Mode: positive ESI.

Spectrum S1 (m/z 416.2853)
86.0970 → 3.5 | 87.0446 → 5.1 = C4H7O2+ | 89.0603 → 100.0 = C4H9O2+ | 107.0707 → 2.0 | 123.1169 → 2.4 | 131.0704 → 2.0 | 133.0861 → 86.5 = C6H13O3+ | 139.0726 → 5.8 | 177.1122 → 34.7 = C8H17O4+ | 202.1072 → 3.1 | 216.1228 → 3.4 | 221.1383 → 5.5 = C10H21O5+ | 239.1494 → 2.7 | 283.1750 → 7.0 = C12H27O7+ | 327.2010 → 4.6 = C14H31O8+ | 371.2275 → 55.6 = C16H35O9+ | 416.2854 → 11.7 = C18H42NO9+ (precursor)
C18H42NO9+; most likely C18H38O9 as [M+NH4]+. No structure assigned. Confidence 0.83. RT 487 s.
Ranked candidates for C18H38O9 [M+NH4]+: 3,6,9,12,15,18,21,24-octaoxahexacosan-1-ol, CCOCCOCCOCCOCCOCCOCCOCCOCCO, p=0.41 | other, p=0.59

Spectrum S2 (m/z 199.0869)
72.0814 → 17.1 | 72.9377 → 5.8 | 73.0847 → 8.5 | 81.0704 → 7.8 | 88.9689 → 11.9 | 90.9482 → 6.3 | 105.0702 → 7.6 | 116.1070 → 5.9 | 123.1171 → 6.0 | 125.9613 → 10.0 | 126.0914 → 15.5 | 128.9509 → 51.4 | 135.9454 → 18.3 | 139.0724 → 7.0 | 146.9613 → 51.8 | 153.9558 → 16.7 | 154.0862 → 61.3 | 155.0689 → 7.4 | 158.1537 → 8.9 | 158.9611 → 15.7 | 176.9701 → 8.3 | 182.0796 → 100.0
Ion formula C12H11N2O+; adduct and structure open. This scan alone may not settle the call. Some main peaks are unassigned, so the spectrum may be mixed. RT 474 s.

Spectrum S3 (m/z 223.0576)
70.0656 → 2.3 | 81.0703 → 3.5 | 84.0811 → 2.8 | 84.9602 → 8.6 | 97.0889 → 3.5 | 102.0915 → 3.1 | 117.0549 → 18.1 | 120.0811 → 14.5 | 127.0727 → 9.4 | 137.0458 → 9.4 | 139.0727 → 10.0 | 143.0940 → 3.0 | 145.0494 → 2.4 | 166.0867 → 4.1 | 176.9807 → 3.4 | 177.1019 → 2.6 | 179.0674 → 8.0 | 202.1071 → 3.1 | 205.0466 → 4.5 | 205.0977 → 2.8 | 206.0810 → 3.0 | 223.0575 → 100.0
Precursor loses H2O to 205.0466, CO2 to 179.0674. Small ions: 137.0458 C5H5N4O+, 117.0549 C5H9O3+, 81.0703 C6H9+, 70.0656 C4H8N+. No formula scored well. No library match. RT 474 s.

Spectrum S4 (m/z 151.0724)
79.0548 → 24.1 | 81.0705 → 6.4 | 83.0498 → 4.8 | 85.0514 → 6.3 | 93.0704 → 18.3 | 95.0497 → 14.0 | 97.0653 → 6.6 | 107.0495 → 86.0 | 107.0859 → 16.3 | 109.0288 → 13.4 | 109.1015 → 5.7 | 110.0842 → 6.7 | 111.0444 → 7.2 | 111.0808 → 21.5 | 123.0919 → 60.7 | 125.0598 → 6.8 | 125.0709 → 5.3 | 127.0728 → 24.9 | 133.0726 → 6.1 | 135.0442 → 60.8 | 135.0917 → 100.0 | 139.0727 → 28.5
Small ions: 111.0808 C7H11O+, 97.0653 C6H9O+, 81.0705 C6H9+. No formula scored well. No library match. RT 472 s.

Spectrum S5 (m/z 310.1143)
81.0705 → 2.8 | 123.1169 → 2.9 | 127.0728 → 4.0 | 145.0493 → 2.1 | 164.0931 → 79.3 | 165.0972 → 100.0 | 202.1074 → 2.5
Best ion formula, uncertain: C12H16N5O5+. RT 479 s.

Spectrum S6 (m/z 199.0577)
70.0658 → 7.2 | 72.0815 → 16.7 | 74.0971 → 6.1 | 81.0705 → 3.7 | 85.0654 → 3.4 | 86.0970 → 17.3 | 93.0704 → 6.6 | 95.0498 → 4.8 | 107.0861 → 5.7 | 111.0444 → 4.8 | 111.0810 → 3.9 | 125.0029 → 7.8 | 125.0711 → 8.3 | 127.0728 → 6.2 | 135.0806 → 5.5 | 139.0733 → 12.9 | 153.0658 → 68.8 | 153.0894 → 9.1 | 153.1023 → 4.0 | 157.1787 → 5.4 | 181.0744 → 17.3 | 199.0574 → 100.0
Small ions: 125.0711 C6H9N2O+. No formula scored well. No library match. RT 479 s.

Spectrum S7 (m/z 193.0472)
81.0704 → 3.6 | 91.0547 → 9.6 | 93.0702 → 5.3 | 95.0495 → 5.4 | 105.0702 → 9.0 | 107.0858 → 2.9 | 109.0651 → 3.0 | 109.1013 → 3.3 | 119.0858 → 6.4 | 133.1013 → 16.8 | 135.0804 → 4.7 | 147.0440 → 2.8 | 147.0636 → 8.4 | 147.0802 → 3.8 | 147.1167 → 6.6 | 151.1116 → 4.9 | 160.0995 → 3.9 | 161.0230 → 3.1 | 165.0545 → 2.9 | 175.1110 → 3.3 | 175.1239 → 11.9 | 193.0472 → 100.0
Small ions: 109.0651 C7H9O+, 95.0495 C6H7O+, 93.0702 C7H9+, 91.0547 C7H7+, 81.0704 C6H9+. Often a marker: 91.0547 (benzyl or tropylium); isomers are possible. No formula scored well. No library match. RT 487 s.

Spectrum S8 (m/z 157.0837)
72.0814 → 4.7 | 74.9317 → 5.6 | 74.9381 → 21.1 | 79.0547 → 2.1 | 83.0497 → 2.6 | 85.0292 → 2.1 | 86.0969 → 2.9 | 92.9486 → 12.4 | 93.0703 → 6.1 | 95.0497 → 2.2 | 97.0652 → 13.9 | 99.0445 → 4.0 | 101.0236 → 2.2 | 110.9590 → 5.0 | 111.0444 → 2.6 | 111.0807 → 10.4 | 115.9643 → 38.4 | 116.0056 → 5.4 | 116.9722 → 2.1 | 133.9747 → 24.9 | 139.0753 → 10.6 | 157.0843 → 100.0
Small ions: 111.0444 C6H7O2+, 99.0445 C5H7O2+, 85.0292 C4H5O2+, 83.0497 C5H7O+. No formula scored well. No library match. RT 474 s.

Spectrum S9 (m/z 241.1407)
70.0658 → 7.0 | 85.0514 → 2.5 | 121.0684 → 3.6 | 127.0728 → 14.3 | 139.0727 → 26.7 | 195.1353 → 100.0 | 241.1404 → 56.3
Precursor loses CH2O2 to 195.1353. No formula scored well. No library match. RT 473 s.

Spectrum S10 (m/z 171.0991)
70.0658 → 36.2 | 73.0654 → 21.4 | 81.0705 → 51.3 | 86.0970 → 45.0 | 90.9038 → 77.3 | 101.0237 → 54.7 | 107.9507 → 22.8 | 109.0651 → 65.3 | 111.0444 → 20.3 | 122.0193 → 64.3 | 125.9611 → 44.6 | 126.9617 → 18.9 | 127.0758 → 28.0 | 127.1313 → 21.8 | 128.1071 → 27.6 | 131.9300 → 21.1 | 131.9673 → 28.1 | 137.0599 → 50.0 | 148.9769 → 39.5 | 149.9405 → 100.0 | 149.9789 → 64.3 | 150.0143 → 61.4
Small ions: 127.0758 C7H11O2+, 111.0444 C6H7O2+, 73.0654 C4H9O+. No formula scored well. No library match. RT 482 s.

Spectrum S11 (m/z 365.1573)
70.0659 → 8.2 = C4H8N+ | 72.0815 → 16.0 = C4H10N+ | 81.0704 → 5.0 = C6H9+ | 84.0451 → 6.8 = C4H6NO+ | 84.0813 → 4.8 = C5H10N+ | 86.0969 → 7.5 = C5H12N+ | 98.0605 → 13.2 = C5H8NO+ | 116.0709 → 6.6 = C5H10NO2+ | 120.0809 → 21.8 = C8H10N+ | 121.0843 → 12.5 | 123.1166 → 7.1 = C9H15+ | 127.0729 → 6.6 | 139.0729 → 4.4 | 144.0660 → 6.5 = C6H10NO3+ | 145.0489 → 6.1 | 176.0920 → 13.8 = C7H14NO4+ | 190.0535 → 8.8 | 202.1070 → 7.0 | 219.1491 → 4.8 = C13H19N2O+ | 220.1525 → 11.3 | 231.0592 → 8.6 | 365.1563 → 100.0 = C15H21N6O5+ (precursor)
Best ion formula, uncertain: C15H21N6O5+. This spectrum alone may not be enough to confirm it. Confidence 0.57. RT 481 s.

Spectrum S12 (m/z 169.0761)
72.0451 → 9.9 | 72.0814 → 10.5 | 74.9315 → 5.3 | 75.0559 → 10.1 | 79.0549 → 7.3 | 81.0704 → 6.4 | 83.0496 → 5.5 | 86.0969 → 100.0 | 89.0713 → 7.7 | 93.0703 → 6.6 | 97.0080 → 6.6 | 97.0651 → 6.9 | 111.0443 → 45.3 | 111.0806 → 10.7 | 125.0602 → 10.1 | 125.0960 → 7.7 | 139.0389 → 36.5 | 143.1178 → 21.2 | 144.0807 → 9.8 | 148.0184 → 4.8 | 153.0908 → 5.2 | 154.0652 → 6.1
Small ions: 89.0713 C3H9N2O+, 86.0969 C5H12N+, 79.0549 C6H7+, 75.0559 C2H7N2O+, 72.0814 C4H10N+. Often a marker: 86.0969 (leucine or isoleucine immonium); isomers are possible. No formula scored well. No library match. RT 481 s.

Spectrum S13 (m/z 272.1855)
70.0658 → 78.7 = C4H8N+ | 72.0815 → 20.3 = C4H10N+ | 81.0705 → 74.6 = C6H9+ | 84.0813 → 70.0 = C5H10N+ | 86.0970 → 66.8 = C5H12N+ | 88.0762 → 25.1 = C4H10NO+ | 102.0916 → 34.8 = C5H12NO+ | 112.0762 → 39.0 = C6H10NO+ | 114.0552 → 29.7 = C5H8NO2+ | 120.0578 → 49.5 = C8H8O+• | 123.1171 → 98.1 = C9H15+ | 124.1203 → 32.9 | 127.0729 → 26.4 | 128.0706 → 20.0 = C6H10NO2+ | 139.0732 → 35.6 | 143.0944 → 21.0 | 145.0498 → 25.4 = C6H9O4+ | 146.1173 → 49.2 = C7H16NO2+ | 148.0759 → 23.4 = C9H10NO+ | 172.9529 → 21.1 | 187.1079 → 100.0 | 202.1073 → 29.2 = C9H16NO4+
Best ion formula, uncertain: C14H26NO4+. Confidence 0.64. RT 466 s.

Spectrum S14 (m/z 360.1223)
70.0658 → 72.0 = C4H8N+ | 71.0692 → 19.1 | 72.0814 → 78.4 = C4H10N+ | 84.0451 → 19.7 = C4H6NO+ | 86.0970 → 98.0 = C5H12N+ | 87.1002 → 37.2 | 98.0605 → 100.0 = C5H8NO+ | 99.0636 → 42.9 | 102.0554 → 25.3 = C4H8NO2+ | 116.0708 → 29.2 = C5H10NO2+ | 127.0728 → 35.9 | 139.0723 → 26.6 = C3H11N2O4+ | 144.0656 → 72.2 = C6H10NO3+ | 145.0689 → 44.4 = C7H13OS+ | 160.0425 → 21.5 = C6H10NO2S+ | 189.0691 → 42.9 = C7H13N2O2S+ | 190.0723 → 47.9 = C7H12NO5+ | 202.1264 → 19.6 = C10H20NOS+ | 216.1419 → 27.6 = C11H22NOS+ | 230.1211 → 28.3 = C11H20NO2S+ | 244.1372 → 35.4 = C12H22NO2S+ | 298.0926 → 35.5
[M+H]+ of C14H21N3O6S; a weak lead is Isopenicillin N, CC1(C)SC2C(NC(=O)CCCC(N)C(=O)O)C(=O)N2C1C(=O)O or something close to it. Confidence 0.52. RT 468 s.
Ranked candidates for C14H21N3O6S [M+H]+: Isopenicillin N, CC1(C)SC2C(NC(=O)CCCC(N)C(=O)O)C(=O)N2C1C(=O)O, p=0.42 | other, p=0.58

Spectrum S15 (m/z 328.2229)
70.0658 → 100.0 = C4H8N+ | 72.0814 → 8.0 = C4H10N+ | 86.0970 → 16.2 = C5H12N+ | 98.0605 → 2.9 | 116.0709 → 4.5 = C5H10NO2+ | 169.1335 → 5.2 = C9H17N2O+ | 183.1492 → 10.1 = C10H19N2O+ | 185.1650 → 2.3 | 197.1285 → 4.0 | 211.1441 → 10.6 = C11H19N2O2+ | 215.1390 → 69.2 = C10H19N2O3+ | 229.1546 → 27.2 = C11H21N2O3+ | 328.2227 → 17.3 = C16H30N3O4+ (precursor)
[M+H]+ of C16H29N3O4; a weak lead is CCC(C)C(NC(=O)C1CCCN1C(=O)C(N)C(C)C)C(=O)O or something close to it. Likely class: Carboxylic acids and derivatives. Confidence 0.52. RT 467 s.
Ranked candidates for C16H29N3O4 [M+H]+: Ile-Pro-Val, CCC(C)C(N)C(=O)N1CCCC1C(=O)NC(C(=O)O)C(C)C, p=0.28 | Leu-Pro-Val, CC(C)CC(N)C(=O)N1CCCC1C(=O)NC(C(=O)O)C(C)C, p=0.10 | CCC(C)C(NC(=O)C1CCCN1C(=O)C(N)C(C)C)C(=O)O, p=0.03 | other, p=0.59

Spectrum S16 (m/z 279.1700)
86.0969 → 100.0 = C5H12N+ | 120.0809 → 30.0 = C8H10N+ | 149.0233 → 2.3 | 166.0862 → 6.3 = C9H12NO2+ | 179.1040 → 3.3 | 207.0988 → 17.6 | 219.0568 → 37.4 | 249.1092 → 15.9 | 279.1683 → 4.2 = C15H23N2O3+ (precursor)
Best ion formula, uncertain: C15H23N2O3+. Possibly formed in the source. Confidence 0.79. RT 480 s.

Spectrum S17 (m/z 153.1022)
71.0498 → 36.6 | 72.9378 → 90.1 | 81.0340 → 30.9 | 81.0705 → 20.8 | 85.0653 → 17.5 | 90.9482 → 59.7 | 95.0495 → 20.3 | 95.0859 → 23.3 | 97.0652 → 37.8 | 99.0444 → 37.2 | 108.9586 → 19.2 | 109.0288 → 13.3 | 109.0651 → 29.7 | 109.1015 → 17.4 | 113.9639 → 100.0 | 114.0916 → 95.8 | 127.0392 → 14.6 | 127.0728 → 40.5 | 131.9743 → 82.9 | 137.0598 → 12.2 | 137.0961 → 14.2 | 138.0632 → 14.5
Best ion formula, uncertain: C8H13N2O+. This scan alone may not settle the call. Some main peaks are unassigned, so the spectrum may be mixed. RT 475 s.

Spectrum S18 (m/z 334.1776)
80.0268 → 2.6 | 81.0705 → 8.1 = C6H9+ | 115.0392 → 3.8 | 120.0577 → 100.0 = C5H11ClN+ | 123.1170 → 15.5 = C9H15+ | 146.0731 → 3.4 | 334.1780 → 15.5 = C16H29ClNO4+ (precursor)
C16H29ClNO4+; most likely C16H28ClNO4 as [M+H]+. No structure assigned. Confidence 0.77. RT 485 s.
Ranked candidates for C16H28ClNO4 [M+H]+: CC1(C)CC(OC(=O)CCCC(=O)O)CC(C)(C)N1CCCl (in silico), p=0.14 | other, p=0.86

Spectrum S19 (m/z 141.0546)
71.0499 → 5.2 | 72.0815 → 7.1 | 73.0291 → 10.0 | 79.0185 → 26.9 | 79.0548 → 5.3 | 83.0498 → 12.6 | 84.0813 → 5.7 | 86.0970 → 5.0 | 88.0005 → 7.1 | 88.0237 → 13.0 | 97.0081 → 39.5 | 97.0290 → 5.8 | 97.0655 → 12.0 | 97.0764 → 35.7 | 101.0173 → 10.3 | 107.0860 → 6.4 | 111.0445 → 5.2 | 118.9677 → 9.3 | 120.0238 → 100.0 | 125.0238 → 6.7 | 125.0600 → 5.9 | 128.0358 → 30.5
Best ion formula, uncertain: C7H9O3+. Some main peaks are unassigned, so the spectrum may be mixed. RT 473 s.

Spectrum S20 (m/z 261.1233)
70.0658 → 79.2 = C4H8N+ | 72.0815 → 9.4 = C4H10N+ | 79.0549 → 7.5 = C6H7+ | 81.0705 → 19.4 = C6H9+ | 84.0815 → 9.8 = C5H10N+ | 86.0969 → 17.1 = C5H12N+ | 116.0709 → 96.2 = C5H10NO2+ | 120.0579 → 13.7 = C8H8O+• | 120.0810 → 100.0 = C8H10N+ | 122.0544 → 23.7 | 123.1171 → 23.4 | 127.0726 → 13.7 | 128.0573 → 10.5 | 128.1076 → 7.1 | 129.1103 → 17.6 | 136.0758 → 16.6 = C8H10NO+ | 145.0502 → 7.5 | 164.0686 → 6.7 | 190.0484 → 9.9 | 202.1075 → 12.7 | 208.0591 → 6.9 | 238.9904 → 7.3
[M+H]+ of C14H16N2O3; a weak lead is cyclo(tyrosyl-prolyl), O=C1NC(Cc2ccc(O)cc2)C(=O)N2CCCC12 or something close to it. Likely class: Carboxylic acids and derivatives. Confidence 0.66. RT 482 s.
Ranked candidates for C14H16N2O3 [M+H]+: cyclo(tyrosyl-prolyl), O=C1NC(Cc2ccc(O)cc2)C(=O)N2CCCC12, p=0.66 | cyclo(-L-Phe-D-6-Hyp), O=C1C(Cc2ccccc2)N=C(O)C2(O)CCCN12, p=0.08 | 3S-hydroxylcyclo(S-Pro-S-Phe), O=C1NC(Cc2ccccc2)C(=O)N2C(O)CCC12, p=0.07 | cyclo(Phe-4-Hyp), O=C1C(Cc2ccccc2)N=C(O)C2CC(O)CN12, p=0.04 | other, p=0.15

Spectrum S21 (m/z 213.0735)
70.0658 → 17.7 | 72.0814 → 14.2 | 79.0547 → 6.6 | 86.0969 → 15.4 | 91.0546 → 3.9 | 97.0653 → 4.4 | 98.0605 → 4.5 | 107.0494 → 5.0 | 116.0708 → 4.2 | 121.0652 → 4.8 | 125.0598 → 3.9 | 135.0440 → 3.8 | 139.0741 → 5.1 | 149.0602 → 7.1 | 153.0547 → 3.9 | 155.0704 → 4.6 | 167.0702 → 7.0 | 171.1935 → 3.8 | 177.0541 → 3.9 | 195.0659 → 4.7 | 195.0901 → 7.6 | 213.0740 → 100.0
Precursor loses 2 H2O to 177.0541, C2H2O3 to 139.0741. Small ions: 97.0653 C6H9O+, 70.0658 C4H8N+. Often a marker: 70.0658 (proline immonium); isomers are possible. No formula scored well. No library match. RT 477 s.

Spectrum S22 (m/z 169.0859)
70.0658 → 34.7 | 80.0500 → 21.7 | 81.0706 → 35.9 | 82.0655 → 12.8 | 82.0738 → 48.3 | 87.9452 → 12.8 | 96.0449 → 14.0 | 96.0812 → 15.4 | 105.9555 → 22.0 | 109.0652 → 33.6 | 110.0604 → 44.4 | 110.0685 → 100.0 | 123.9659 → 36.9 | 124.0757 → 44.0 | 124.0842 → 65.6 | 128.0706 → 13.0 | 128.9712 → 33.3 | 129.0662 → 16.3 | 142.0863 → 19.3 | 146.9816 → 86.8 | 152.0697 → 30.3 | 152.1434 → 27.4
Precursor loses C2H4O2 to 109.0652. Small ions: 129.0662 C5H9N2O2+, 128.0706 C6H10NO2+, 124.0757 C7H10NO+, 110.0604 C6H8NO+, 109.0652 C7H9O+, 96.0812 C6H10N+, 96.0449 C5H6NO+, 81.0706 C6H9+. No formula scored well. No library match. RT 470 s.

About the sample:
Organism listed for the study: Streptomyces
Acquired on: Q Exactive
Run details: extract: methanol
Data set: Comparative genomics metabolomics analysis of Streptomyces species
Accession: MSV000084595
